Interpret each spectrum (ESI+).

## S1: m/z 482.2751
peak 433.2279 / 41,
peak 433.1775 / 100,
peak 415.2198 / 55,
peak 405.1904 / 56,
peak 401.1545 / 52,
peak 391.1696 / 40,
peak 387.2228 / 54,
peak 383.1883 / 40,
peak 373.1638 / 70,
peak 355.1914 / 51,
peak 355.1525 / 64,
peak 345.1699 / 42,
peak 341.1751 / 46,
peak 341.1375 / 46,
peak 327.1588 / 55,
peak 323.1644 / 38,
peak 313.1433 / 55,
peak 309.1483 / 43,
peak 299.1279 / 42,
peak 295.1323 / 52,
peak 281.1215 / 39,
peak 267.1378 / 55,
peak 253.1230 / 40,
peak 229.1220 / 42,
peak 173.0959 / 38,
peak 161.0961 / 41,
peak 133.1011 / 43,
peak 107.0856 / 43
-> Best ion formula, uncertain: C25H40NO8+. This scan alone may not settle the call. Some main peaks are unassigned, so the spectrum may be mixed. tR 9.7 min.

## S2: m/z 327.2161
peak 295.1328 / 46,
peak 267.1730 / 34,
peak 267.1380 / 100,
peak 267.0991 / 39,
peak 253.1581 / 48,
peak 253.1227 / 57,
peak 253.0845 / 38,
peak 249.1279 / 44,
peak 239.1465 / 48,
peak 225.1289 / 38 (C16H17O+),
peak 221.1353 / 32,
peak 211.1127 / 43 (C15H15O+),
peak 209.1328 / 29 (C16H17+),
peak 207.1173 / 49,
peak 197.1331 / 30 (C15H17+),
peak 177.0547 / 51 (C10H9O3+),
peak 171.1167 / 42 (C13H15+),
peak 161.0963 / 35 (C11H13O+),
peak 157.1013 / 36 (C12H13+),
peak 133.1013 / 36 (C10H13+),
peak 121.1015 / 27 (C9H13+),
peak 119.0857 / 40 (C9H11+),
peak 109.0649 / 34 (C7H9O+),
peak 107.0859 / 35 (C8H11+),
peak 98.9848 / 33,
peak 95.0861 / 42 (C7H11+),
peak 93.0705 / 30 (C7H9+),
peak 81.0706 / 33 (C6H9+)
-> Best ion formula, uncertain: C18H31O5+. tR 10.0 min.
Ranked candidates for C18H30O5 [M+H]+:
  CCC=C(C)C=CCCCC1(OC)CC(C)C(CC(=O)O)OO1: 10%
  none of these: 90%

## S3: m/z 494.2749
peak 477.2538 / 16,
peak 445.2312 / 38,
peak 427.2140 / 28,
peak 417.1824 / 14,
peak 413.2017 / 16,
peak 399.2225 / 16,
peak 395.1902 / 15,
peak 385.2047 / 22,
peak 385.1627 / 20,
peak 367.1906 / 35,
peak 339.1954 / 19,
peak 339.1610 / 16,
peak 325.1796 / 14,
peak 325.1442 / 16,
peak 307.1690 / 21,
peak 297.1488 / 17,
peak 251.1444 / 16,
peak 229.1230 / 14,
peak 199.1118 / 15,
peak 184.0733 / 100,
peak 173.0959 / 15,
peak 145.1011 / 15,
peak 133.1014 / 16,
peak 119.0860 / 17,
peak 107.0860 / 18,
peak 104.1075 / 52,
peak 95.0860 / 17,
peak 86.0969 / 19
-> Fragments with one fitting formula: 145.1011 C11H13+, 133.1014 C10H13+, 119.0860 C9H11+, 107.0860 C8H11+, 104.1075 C5H14NO+, 95.0860 C7H11+, 86.0969 C5H12N+. tR 9.9 min.

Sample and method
Source given for the study: environmental samples
Instrument: Q Exactive
Preparation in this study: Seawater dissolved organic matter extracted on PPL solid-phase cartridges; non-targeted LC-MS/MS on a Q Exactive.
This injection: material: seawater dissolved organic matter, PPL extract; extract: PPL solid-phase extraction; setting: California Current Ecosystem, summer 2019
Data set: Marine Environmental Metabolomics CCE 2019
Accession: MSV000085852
